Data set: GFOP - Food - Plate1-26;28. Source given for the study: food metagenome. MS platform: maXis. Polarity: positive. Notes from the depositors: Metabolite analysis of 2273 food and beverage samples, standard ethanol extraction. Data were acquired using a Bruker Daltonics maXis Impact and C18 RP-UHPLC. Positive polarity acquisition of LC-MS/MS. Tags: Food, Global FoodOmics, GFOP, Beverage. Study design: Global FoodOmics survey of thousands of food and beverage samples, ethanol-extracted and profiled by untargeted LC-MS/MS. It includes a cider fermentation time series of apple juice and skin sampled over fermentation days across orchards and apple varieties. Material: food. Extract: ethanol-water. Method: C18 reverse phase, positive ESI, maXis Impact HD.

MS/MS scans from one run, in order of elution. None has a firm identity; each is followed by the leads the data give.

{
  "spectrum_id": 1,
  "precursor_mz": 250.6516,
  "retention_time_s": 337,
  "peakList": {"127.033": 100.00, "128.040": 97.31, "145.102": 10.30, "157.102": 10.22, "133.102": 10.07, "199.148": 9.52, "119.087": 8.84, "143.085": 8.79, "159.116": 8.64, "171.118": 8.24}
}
Formula: undetermined. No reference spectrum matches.

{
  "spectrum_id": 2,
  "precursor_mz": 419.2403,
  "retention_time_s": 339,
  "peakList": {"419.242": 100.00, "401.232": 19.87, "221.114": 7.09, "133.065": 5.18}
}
Tentative composition C22H36NaO6+. (p = 0.90).
Annotated peaks: 133.065 C9H9O+; 401.232 C22H34NaO5+; 419.242 C22H36NaO6+ (precursor)
Chance of each structure for C22H36O6 [M+Na]+: 5% COCCCCC(C)C(O)C=CC1C(O)CC(=O)C1CC=CCCCC(=O)O; 5% CC(O)CCC(C)(C)C(O)C=CC1C(O)CC(=O)C1CC=CCCCC(=O)O; 90% not listed

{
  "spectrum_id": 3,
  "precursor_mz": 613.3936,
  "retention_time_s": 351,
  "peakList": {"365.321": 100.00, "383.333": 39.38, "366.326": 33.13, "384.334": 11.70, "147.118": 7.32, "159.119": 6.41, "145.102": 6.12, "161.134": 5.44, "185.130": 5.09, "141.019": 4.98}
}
Fragments with one fitting formula: 161.134 C12H17+, 147.118 C11H15+, 145.102 C11H13+. Formula: undetermined. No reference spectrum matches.

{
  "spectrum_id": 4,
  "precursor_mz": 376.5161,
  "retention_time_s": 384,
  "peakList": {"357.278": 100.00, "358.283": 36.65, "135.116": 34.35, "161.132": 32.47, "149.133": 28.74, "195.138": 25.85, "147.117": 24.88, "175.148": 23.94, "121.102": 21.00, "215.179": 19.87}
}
Fragments with one fitting formula: 161.132 C12H17+, 149.133 C11H17+, 147.117 C11H15+, 121.102 C9H13+. Formula: undetermined. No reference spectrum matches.

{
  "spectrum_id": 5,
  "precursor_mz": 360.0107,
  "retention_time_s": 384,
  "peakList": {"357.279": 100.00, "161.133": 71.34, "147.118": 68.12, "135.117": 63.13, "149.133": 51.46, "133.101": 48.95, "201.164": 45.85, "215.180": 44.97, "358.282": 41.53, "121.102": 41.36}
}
Fragments with one fitting formula: 149.133 C11H17+, 147.118 C11H15+, 135.117 C10H15+, 121.102 C9H13+. Formula: undetermined. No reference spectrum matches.

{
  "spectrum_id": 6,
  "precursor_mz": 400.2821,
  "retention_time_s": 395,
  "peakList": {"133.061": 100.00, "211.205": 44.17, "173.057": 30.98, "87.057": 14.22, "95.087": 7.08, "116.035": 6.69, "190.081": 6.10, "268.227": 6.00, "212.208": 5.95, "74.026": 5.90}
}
[M+H]+ of C20H37N3O5; probably CCCCCCCCCCCCCC(=O)NCC(=O)NC(CC(N)=O)C(=O)O or a near isomer. Class: Carboxylic acids and derivatives. (p = 0.71).
Annotated peaks: 116.035 C4H6NO3+; 133.061 C4H9N2O3+; 173.057 C6H9N2O4+; 268.227 C16H30NO2+
Chance of each structure for C20H37N3O5 [M+H]+: 71% CCCCCCCCCCCCCC(=O)NCC(=O)NC(CC(N)=O)C(=O)O; 29% not listed

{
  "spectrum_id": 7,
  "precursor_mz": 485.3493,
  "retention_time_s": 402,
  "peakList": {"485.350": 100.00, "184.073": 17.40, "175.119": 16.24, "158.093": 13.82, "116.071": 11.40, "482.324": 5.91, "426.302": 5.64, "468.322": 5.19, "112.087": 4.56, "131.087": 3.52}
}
Mass differences fit NH3 to 468.322. Fragments with one fitting formula: 116.071 C5H10NO2+, 112.087 C5H10N3+. Formula: undetermined. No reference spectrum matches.

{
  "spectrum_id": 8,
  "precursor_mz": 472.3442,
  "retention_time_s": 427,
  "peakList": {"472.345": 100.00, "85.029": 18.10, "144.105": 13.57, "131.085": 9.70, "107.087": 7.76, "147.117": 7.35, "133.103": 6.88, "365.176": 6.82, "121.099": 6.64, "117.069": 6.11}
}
Tentative composition C29H46NO4+. This scan alone may not settle the call.

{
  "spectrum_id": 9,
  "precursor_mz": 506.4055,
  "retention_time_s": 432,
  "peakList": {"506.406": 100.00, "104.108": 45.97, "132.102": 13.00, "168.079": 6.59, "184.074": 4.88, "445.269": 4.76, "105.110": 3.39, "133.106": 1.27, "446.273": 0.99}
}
Fragments with one fitting formula: 132.102 C6H14NO2+, 104.108 C5H14NO+. Possible markers: 104.108 (choline). Ranked ion formulas (unconfirmed): C27H56NO7+, score 0.59. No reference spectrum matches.

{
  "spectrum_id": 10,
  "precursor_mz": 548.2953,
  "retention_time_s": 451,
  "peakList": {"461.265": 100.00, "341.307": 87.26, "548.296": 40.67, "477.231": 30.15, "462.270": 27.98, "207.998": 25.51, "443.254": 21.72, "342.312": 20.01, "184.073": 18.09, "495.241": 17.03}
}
A weak lead: LPS 18:0, C24H48NO9P, [M+Na]+. (p = 0.68).
Annotated peaks: 207.998 C3H8NNaO6P+; 341.307 C21H41O3+; 443.254 C21H41NaO6P+; 461.265 C21H43NaO7P+; 548.296 C24H48NNaO9P+ (precursor)

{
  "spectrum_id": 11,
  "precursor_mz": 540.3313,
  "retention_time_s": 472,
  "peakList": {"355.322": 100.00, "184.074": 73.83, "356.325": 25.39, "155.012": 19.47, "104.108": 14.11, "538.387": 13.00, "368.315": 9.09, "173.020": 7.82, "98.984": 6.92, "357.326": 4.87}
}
A weak lead: LPS 19:0, C25H50NO9P, [M+H]+. (p = 0.66).
Annotated peaks: 98.984 H4O4P+; 104.108 C5H14NO+; 184.074 C5H15NO4P+; 355.322 C22H43O3+

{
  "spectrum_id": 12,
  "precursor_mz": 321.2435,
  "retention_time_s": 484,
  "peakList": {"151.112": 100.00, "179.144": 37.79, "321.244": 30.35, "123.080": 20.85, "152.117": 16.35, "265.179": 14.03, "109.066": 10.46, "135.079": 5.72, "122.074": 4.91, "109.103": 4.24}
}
C20H33O3+; most likely C20H32O3 as [M+H]+. No structure assigned. (p = 0.86).
Annotated peaks: 109.066 C7H9O+; 123.080 C8H11O+; 151.112 C10H15O+; 179.144 C12H19O+; 321.244 C20H33O3+ (precursor)
Chance of each structure for C20H32O3 [M+H]+: 35% 11-(3,4-dimethyl-5-propylfuran-2-yl)undec-10-enoic acid, CCCc1oc(C=CCCCCCCCCC(=O)O)c(C)c1C; 65% not listed

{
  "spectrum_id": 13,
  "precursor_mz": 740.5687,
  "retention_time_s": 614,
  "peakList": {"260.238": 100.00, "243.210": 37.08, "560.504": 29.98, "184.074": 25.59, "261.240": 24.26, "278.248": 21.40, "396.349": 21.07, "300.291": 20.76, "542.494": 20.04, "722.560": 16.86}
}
A weak lead: HexCer 36:3;O3, C42H77NO9, [M+H]+. (p = 0.66).
Annotated peaks: 184.074 C9H12O4+•; 243.210 C18H27+; 260.238 C18H30N+; 278.248 C18H32NO+; 300.291 C18H38NO2+; 396.349 C24H46NO3+; 542.494 C36H64NO2+; 560.504 C36H66NO3+; 722.560 C42H76NO8+

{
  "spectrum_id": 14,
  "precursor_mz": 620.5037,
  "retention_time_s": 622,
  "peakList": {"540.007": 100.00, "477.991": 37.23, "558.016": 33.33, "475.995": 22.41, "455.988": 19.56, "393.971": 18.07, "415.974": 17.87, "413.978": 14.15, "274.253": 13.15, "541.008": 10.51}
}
Likely inorganic or metal-containing ion. (p = 0.80)

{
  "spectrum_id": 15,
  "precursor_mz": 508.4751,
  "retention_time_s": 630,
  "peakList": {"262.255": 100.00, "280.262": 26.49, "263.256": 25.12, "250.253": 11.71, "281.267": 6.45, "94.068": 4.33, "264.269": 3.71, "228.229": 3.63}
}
Ranked ion formulas (unconfirmed): C32H62NO3+, score 0.39. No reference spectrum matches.

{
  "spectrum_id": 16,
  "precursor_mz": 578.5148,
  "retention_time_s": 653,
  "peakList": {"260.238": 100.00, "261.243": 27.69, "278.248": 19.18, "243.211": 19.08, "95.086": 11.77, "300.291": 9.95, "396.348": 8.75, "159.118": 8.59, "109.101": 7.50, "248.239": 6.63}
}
Probably Cer 36:3;O3, C36H67NO4, as [M+H]+. (p = 0.74).
Annotated peaks: 95.086 C7H11+; 109.101 C8H13+; 159.118 C12H15+; 243.211 C18H27+; 248.239 C17H30N+; 260.238 C18H30N+; 278.248 C18H32NO+; 300.291 C18H38NO2+; 396.348 C24H46NO3+

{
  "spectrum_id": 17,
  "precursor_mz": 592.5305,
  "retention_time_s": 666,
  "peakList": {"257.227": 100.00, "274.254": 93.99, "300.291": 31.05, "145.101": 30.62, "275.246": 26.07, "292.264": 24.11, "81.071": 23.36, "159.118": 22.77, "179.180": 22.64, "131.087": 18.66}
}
A weak lead: Cer 37:3;O3, C37H69NO4, [M+H]+. (p = 0.54).
Annotated peaks: 81.071 C6H9+; 131.087 C10H11+; 145.101 C11H13+; 159.118 C12H15+; 179.180 C13H23+; 257.227 C19H29+; 274.254 C19H32N+; 292.264 C19H34NO+; 300.291 C18H38NO2+

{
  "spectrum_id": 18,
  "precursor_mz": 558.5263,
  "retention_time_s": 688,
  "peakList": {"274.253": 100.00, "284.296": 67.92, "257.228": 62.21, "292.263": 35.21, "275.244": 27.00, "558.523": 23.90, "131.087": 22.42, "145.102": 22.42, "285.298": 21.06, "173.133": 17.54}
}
A weak lead: Cer 37:3;O2, C37H69NO3, [M+H-H2O]+. (p = 0.58).
Annotated peaks: 131.087 C10H11+; 145.102 C11H13+; 173.133 C13H17+; 257.228 C19H29+; 274.253 C19H32N+; 284.296 C18H38NO+; 558.523 C37H68NO2+ (precursor)
